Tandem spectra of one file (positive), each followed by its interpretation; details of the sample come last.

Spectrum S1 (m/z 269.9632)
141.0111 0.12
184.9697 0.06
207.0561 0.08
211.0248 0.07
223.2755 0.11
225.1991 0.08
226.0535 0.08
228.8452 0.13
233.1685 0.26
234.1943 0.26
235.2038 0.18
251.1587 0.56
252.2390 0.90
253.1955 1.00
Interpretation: Reads as inorganic or metal-containing ion. This scan alone may not settle the call. Confidence 0.78. Elutes at 115 s.

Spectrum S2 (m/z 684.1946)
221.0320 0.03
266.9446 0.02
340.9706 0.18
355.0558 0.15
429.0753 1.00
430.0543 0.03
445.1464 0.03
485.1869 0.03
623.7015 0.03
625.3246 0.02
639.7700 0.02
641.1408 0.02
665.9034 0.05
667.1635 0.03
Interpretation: Reads as siloxane background ion. This scan alone may not settle the call. Confidence 0.93. Elutes at 39 s.

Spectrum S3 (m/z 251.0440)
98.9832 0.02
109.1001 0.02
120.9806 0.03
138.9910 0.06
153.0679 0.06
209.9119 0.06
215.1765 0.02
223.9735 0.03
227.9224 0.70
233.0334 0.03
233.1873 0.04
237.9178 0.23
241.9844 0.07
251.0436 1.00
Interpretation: Reads as inorganic or metal-containing ion. Confidence 0.80. Elutes at 121 s.

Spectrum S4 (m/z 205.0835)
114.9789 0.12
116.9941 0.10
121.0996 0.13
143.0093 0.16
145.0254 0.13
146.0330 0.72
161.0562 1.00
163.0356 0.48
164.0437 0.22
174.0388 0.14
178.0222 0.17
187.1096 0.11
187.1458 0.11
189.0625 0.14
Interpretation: Losses from the precursor: C3H6 to 163.0356. Elutes at 41 s.

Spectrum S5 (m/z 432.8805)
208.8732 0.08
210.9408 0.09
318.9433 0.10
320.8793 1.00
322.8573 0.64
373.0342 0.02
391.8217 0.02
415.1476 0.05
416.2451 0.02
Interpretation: Reads as inorganic or metal-containing ion. Confidence 0.65. Elutes at 129 s.

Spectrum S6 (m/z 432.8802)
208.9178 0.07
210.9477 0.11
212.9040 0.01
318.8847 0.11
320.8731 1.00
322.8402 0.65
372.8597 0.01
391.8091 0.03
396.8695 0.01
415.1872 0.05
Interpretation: Reads as inorganic or metal-containing ion. This scan alone may not settle the call. Confidence 0.78. Elutes at 67 s.

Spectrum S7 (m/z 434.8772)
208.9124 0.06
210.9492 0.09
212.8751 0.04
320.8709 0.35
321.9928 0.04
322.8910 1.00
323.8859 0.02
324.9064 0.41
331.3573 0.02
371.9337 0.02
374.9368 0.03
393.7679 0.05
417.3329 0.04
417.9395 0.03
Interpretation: Reads as inorganic or metal-containing ion. This scan alone may not settle the call. Confidence 0.78. Elutes at 35 s.

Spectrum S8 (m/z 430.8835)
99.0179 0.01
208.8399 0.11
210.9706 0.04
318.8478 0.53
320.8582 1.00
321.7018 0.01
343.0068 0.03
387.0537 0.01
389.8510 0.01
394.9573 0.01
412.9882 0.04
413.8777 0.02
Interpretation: Reads as inorganic or metal-containing ion. This scan alone may not settle the call. Confidence 0.76. Elutes at 128 s.

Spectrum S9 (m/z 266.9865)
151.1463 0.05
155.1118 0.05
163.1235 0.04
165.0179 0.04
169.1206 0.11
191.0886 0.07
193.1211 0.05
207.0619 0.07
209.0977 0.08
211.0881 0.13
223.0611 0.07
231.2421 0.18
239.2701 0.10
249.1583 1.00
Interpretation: Reads as inorganic or metal-containing ion. This scan alone may not settle the call. Confidence 0.78. Elutes at 25 s.

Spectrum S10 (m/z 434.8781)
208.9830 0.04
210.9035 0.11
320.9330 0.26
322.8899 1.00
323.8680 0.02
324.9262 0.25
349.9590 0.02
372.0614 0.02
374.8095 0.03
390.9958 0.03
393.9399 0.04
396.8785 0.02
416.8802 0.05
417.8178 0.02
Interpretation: Reads as inorganic or metal-containing ion. Confidence 0.65. Elutes at 97 s.

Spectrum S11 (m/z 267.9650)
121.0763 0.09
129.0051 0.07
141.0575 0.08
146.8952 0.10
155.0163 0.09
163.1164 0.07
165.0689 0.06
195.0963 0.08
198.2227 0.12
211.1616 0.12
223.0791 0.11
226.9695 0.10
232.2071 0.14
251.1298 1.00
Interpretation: Reads as inorganic or metal-containing ion. This scan alone may not settle the call. Confidence 0.78. Elutes at 86 s.

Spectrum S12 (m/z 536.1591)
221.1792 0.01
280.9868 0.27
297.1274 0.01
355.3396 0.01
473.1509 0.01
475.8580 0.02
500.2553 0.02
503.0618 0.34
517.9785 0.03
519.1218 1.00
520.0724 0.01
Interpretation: Reads as siloxane background ion. This scan alone may not settle the call. Confidence 0.93. Elutes at 95 s.

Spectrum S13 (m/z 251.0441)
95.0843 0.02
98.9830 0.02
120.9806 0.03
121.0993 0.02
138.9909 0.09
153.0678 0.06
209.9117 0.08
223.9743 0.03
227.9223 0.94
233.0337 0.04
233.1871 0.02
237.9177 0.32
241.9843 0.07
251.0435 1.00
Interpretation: Reads as inorganic or metal-containing ion. Confidence 0.80. Elutes at 51 s.

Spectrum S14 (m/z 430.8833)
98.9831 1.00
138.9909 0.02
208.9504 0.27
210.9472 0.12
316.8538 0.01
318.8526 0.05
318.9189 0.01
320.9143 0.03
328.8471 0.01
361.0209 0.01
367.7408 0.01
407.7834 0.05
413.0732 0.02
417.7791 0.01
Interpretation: Reads as inorganic or metal-containing ion. Confidence 0.80. Elutes at 65 s.

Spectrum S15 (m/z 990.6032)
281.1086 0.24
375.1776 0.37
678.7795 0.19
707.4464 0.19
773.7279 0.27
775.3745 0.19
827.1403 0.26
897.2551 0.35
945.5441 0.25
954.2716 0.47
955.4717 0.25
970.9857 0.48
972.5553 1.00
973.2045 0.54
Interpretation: Best ion formula, uncertain: C54H85N3NaO12+. Another ion of the same compound would help confirm this. Some main peaks are unassigned, so the spectrum may be mixed. Elutes at 175 s.

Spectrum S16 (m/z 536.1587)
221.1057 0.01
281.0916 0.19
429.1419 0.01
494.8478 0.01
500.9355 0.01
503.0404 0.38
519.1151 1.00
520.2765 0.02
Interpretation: Reads as siloxane background ion. This scan alone may not settle the call. Confidence 0.93. Elutes at 32 s.

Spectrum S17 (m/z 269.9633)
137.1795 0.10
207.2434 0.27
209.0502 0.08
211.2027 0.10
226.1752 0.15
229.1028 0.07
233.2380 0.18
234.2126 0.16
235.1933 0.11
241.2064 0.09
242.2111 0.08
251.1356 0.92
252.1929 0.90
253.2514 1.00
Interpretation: Reads as inorganic or metal-containing ion. This scan alone may not settle the call. Confidence 0.78. Elutes at 46 s.

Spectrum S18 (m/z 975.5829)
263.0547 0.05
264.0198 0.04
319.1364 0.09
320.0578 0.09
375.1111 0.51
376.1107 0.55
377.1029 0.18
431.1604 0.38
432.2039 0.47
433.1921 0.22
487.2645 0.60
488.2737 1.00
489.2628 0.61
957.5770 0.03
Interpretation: Best ion formula, uncertain: C54H82N2NaO12+. What was isolated is the M+2 isotope of that ion. Confidence 0.51. Elutes at 169 s.

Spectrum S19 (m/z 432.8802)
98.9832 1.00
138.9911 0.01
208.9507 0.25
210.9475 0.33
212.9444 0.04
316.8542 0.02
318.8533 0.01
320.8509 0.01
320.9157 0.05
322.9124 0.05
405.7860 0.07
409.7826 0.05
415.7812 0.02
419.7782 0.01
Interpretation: Reads as inorganic or metal-containing ion. Confidence 0.80. Elutes at 4 s.

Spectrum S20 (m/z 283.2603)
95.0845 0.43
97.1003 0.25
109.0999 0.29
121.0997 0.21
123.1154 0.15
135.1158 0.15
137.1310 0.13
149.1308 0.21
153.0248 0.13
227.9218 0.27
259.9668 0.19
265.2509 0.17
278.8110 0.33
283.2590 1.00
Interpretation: Small ions: 97.1003 C7H13+. Elutes at 76 s.

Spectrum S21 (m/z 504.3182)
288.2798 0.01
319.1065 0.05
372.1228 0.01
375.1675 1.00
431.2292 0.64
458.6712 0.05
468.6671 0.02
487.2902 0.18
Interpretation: Losses from the precursor: NH3 to 487.2902. Elutes at 160 s.

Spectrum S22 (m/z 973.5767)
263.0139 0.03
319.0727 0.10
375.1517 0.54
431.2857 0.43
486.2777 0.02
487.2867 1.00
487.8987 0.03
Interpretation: Best ion formula, uncertain: C54H82N2NaO12+. This scan alone may not settle the call. Confidence 0.69. Elutes at 166 s.

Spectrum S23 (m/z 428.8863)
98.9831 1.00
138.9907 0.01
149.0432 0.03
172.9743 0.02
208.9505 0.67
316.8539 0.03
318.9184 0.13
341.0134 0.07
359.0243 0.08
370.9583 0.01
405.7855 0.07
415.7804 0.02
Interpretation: Reads as inorganic or metal-containing ion. Confidence 0.80. Elutes at 12 s.

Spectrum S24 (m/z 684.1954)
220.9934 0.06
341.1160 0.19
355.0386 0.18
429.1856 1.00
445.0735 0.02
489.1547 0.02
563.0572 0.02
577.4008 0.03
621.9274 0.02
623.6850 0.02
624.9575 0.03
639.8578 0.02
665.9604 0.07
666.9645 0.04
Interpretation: Reads as siloxane background ion. This scan alone may not settle the call. Confidence 0.93. Elutes at 102 s.

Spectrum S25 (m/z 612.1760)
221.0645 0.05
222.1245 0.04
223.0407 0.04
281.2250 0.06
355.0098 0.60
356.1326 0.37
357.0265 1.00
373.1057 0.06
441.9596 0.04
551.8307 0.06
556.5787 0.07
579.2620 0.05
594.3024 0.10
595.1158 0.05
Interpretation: Reads as siloxane background ion. This scan alone may not settle the call. Confidence 0.82. Elutes at 106 s.

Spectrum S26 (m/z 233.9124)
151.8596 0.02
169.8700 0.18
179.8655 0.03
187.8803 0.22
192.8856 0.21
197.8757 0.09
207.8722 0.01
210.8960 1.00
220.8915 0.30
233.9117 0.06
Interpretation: Reads as inorganic or metal-containing ion. Confidence 0.80. Elutes at 55 s.

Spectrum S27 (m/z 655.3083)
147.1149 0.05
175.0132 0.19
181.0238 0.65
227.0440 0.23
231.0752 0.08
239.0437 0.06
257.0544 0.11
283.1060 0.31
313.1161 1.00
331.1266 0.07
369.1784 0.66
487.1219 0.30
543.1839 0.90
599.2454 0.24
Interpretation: Formula candidates: C31H47N2O13+ (score 0.10, explains 94%). Losses from the precursor: C4H8 to 599.2454. Elutes at 176 s.

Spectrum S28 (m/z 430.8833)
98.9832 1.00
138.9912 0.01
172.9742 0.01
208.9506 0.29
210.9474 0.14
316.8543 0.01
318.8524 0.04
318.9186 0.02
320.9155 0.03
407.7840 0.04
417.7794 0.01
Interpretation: Reads as inorganic or metal-containing ion. Confidence 0.80. Elutes at 3 s.

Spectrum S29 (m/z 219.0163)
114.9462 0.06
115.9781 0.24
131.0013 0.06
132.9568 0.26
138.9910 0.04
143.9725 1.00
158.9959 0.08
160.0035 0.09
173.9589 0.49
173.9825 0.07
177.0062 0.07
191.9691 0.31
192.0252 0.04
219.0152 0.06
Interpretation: Reads as inorganic or metal-containing ion. Confidence 0.80. Elutes at 2 s.

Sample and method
Species: Homo sapiens
MS platform: LTQ Orbitrap Velos
Preparation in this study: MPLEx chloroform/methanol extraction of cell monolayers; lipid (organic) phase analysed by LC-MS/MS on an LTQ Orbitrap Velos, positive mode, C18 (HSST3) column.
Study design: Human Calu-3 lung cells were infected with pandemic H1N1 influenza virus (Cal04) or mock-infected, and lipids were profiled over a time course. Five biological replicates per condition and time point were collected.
Sample: extract: MPLEx chloroform/methanol, organic phase (lipids); material: cultured lung cells, lipid extract; treatment: pandemic H1N1 influenza virus (Cal04); strain: Calu-3; method: lipidomics LC-MS/MS, positive mode, C18 column, LTQ Orbitrap Velos; time: 24 h
Data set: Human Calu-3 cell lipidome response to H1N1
